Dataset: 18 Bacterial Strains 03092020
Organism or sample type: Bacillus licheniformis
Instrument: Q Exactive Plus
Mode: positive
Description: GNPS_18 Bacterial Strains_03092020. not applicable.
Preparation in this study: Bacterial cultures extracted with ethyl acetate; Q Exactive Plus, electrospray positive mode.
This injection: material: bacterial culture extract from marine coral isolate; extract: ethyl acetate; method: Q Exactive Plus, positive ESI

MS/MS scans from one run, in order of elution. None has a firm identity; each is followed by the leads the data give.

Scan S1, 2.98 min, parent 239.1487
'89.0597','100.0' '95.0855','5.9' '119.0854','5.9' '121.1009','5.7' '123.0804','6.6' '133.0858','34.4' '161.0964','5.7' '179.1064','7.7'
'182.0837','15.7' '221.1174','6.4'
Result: Tentative formulas, best first: C10H23O6+ 0.40. Low-mass fragments fit 133.0858 C6H13O3+, 89.0597 C4H9O2+. Possible markers: 133.0858 (polyethylene glycol unit), 89.0597 (polyethylene glycol unit).

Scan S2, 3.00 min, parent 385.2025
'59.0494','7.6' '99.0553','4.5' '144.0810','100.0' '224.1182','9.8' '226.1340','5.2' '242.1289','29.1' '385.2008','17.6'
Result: Tentative formulas, best first: C24H25N4O+ 0.76. Top candidate: [M+H]+ of C24H24N4O. If C24H25N4O+: fragment formulas: 242.1289 C14H16N3O+, 226.1340 C14H16N3+, 224.1182 C14H14N3+, 144.0810 C10H10N+, 99.0553 C4H7N2O+, 59.0494 C3H7O+.

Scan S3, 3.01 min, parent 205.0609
'87.0442','3.4' '113.9637','8.0' '120.0807','4.1' '131.9742','4.6' '149.0237','4.2'[C8H5O3+ (loss of C2H4N2)] '159.0555','6.7'[C9H7N2O+ (loss of CH2O2)] '177.0660','16.2'[C9H9N2O2+ (loss of CO)] '185.0359','2.3'
'187.0502','15.5'[C10H7N2O2+ (loss of H2O)] '205.0611','100.0'[precursor]
Result: Best ion formula, uncertain: C10H9N2O3+. Estimated probability 0.78.

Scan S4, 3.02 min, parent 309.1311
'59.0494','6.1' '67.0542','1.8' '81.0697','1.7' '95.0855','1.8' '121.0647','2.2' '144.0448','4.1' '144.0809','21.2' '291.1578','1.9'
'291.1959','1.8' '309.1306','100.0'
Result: Best ion formula, uncertain: C14H22NaO6+. The call may need more than this one scan.

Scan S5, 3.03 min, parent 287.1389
'62.9998','21.9' '98.9842','24.2' '132.0444','16.6'[C8H6NO+ (loss of C8H13NO2)] '132.0807','24.0'[C9H10N+ (loss of C7H9NO3)] '144.0809','42.1'[C10H10N+ (loss of C6H9NO3)] '160.0757','100.0'[C10H10NO+ (loss of C6H9NO2)] '177.0908','16.1'[C11H13O2+ (loss of C5H6N2O)] '186.0913','14.9'[C12H12NO+ (loss of C4H7NO2)]
'255.1127','87.4'[C15H15N2O2+ (loss of CH4O)] '287.1392','93.9'[precursor]
Result: Best ion formula, uncertain: C16H19N2O3+. Estimated probability 0.88.

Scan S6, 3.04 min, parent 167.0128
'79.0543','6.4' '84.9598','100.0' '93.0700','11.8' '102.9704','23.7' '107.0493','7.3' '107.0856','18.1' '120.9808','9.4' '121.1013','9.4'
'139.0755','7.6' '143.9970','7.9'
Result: Reads as calcium adduct ion (CaC5H7N2O2+). Estimated probability 0.54.

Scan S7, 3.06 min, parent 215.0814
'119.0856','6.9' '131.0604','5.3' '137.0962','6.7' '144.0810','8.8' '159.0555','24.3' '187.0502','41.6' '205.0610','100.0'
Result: nalidixic acid, CCn1cc(C(=O)O)c(=O)c2ccc(C)nc21; C12H12N2O3, [M+H-H2O]+. No standard was run. Much of the strong signal is not assigned to this ion.

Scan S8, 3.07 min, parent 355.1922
'144.0811','100.0'[C10H10N+] '212.1185','33.5'[C13H14N3+ (loss of C10H9N)] '355.1934','20.7'[precursor]
Result: Ion C23H23N4+, likely [M+H]+ of C23H22N4; structure open. Estimated probability 0.71.
Chance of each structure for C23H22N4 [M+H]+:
- 17% Cc1cccc2c(CN3CCc4cnc(-c5ccccc5)nc4C3)c[nH]c12
- 15% Cc1[nH]c2ccccc2c1CN1CCc2cnc(-c3ccccc3)nc2C1
- 10% Cc1ccc2[nH]cc(CN3CCc4cnc(-c5ccccc5)nc4C3)c2c1
- 5% Cn1cc(CN2CCc3cnc(-c4ccccc4)nc3C2)c2ccccc21
- 53% not listed
